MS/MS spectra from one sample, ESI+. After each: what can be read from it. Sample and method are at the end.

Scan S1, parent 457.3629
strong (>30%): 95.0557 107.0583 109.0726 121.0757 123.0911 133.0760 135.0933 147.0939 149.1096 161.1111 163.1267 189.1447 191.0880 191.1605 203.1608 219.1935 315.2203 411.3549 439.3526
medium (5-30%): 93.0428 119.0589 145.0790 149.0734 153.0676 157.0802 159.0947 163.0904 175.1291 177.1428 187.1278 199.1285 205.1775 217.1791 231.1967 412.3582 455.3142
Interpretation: Precursor loses H2O to 439.3526. Fragments with one fitting formula: 121.0757 C7H9N2+. No confident formula. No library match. Elutes at 5.9 min.

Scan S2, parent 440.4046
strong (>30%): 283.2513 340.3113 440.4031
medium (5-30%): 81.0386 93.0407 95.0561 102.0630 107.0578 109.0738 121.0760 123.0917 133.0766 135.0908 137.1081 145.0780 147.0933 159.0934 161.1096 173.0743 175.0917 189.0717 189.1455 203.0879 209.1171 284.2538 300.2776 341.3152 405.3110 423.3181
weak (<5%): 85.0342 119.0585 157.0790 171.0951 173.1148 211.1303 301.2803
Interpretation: Fragments with one fitting formula: 123.0917 C7H11N2+, 121.0760 C7H9N2+. No confident formula. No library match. Elutes at 5.6 min.

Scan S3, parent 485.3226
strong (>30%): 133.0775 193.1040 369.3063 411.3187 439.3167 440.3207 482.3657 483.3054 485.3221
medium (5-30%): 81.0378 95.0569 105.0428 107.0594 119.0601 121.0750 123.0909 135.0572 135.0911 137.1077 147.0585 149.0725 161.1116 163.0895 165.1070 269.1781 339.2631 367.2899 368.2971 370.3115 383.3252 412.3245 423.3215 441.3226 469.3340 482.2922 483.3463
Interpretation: Precursor loses CH2O2 to 439.3167. Fragments with one fitting formula: 137.1077 C8H13N2+, 119.0601 C7H7N2+. No confident formula. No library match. Elutes at 5.7 min.

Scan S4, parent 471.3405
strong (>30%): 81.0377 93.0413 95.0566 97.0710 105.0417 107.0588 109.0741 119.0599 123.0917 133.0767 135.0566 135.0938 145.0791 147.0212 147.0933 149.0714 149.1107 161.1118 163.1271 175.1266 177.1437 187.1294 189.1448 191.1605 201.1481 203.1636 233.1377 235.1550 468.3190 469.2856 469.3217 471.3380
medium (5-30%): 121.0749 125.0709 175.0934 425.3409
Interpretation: Fragments with one fitting formula: 125.0709 C6H9N2O+, 123.0917 C7H11N2+, 119.0599 C7H7N2+. No confident formula. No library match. Elutes at 5.6 min.

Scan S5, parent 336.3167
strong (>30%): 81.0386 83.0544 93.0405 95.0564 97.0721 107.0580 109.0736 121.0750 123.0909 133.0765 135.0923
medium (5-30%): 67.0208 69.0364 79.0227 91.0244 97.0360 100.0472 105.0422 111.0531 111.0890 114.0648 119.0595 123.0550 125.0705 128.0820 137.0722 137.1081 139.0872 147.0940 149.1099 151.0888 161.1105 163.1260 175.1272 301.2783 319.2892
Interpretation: Precursor loses NH3 to 319.2892, H2O + NH3 to 301.2783. Fragments with one fitting formula: 128.0820 C5H10N3O+, 125.0705 C6H9N2O+, 123.0550 C6H7N2O+. No confident formula. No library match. Elutes at 5.7 min.

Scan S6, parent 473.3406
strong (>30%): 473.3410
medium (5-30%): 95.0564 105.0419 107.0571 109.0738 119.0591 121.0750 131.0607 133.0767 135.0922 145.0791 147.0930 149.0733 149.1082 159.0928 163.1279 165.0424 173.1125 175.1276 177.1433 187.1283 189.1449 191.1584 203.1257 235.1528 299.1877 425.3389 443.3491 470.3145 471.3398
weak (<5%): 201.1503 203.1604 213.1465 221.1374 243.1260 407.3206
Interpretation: No confident formula. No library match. Elutes at 5.6 min.

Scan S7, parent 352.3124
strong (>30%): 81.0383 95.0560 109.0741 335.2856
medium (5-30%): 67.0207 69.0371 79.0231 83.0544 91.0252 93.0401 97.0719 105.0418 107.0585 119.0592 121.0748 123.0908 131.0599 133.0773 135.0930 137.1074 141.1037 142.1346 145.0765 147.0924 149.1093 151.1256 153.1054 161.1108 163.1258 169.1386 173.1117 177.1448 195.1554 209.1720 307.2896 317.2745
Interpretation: Precursor loses NH3 to 335.2856, H2O + NH3 to 317.2745, CH3NO to 307.2896. Fragments with one fitting formula: 137.1074 C8H13N2+. No confident formula. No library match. Elutes at 5.8 min.

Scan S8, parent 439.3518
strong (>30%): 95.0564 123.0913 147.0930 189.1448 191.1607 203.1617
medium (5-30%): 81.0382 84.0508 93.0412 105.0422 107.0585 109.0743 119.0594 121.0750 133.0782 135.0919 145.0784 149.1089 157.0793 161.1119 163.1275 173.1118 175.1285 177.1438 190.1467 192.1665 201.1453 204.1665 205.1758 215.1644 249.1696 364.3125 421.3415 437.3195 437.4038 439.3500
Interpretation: Precursor loses H2O to 421.3415. Fragments with one fitting formula: 135.0919 C8H11N2+, 123.0913 C7H11N2+. No confident formula. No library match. Elutes at 6.0 min.

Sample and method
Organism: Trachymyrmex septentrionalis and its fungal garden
MS platform: impact HD
Study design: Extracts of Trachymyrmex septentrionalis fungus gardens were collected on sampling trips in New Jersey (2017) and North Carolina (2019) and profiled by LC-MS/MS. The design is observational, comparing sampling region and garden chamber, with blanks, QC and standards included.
Material: fungus garden
Extract: dichloromethane:methanol 2:1
Latitude and longitude as deposited: 34.93 N, 79.36 W
Project: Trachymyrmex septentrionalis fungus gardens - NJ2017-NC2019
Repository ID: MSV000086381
